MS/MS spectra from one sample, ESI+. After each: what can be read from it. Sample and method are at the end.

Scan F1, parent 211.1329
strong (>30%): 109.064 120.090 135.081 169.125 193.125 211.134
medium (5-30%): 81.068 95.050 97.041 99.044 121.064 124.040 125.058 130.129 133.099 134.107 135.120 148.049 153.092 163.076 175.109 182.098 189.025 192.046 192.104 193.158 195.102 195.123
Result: The ion is C12H19O3+. tR 2.7 min.

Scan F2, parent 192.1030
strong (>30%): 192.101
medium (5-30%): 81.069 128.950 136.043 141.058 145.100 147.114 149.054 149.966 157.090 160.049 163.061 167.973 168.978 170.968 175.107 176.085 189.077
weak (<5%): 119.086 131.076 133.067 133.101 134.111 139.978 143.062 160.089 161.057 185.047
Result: The ion is C11H14NO2+. This scan alone may not settle the call. tR 2.7 min.

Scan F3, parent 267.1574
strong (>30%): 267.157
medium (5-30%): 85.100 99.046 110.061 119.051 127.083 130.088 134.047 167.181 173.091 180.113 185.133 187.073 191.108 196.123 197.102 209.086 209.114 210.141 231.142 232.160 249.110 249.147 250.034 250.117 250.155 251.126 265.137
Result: Precursor loses H2O to 249.147. Low-mass fragments fit 85.100 C6H13+. tR 2.7 min.

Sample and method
Listed for the study as a whole: Homo sapiens, environmental samples
MS platform: maXis
Preparation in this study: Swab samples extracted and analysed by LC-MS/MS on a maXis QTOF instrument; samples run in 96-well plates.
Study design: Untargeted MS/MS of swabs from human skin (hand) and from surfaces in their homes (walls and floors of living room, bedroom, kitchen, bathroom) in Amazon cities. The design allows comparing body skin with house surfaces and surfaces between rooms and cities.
Sample: material: house floor surface
Title: Amazon skin and environmental samples
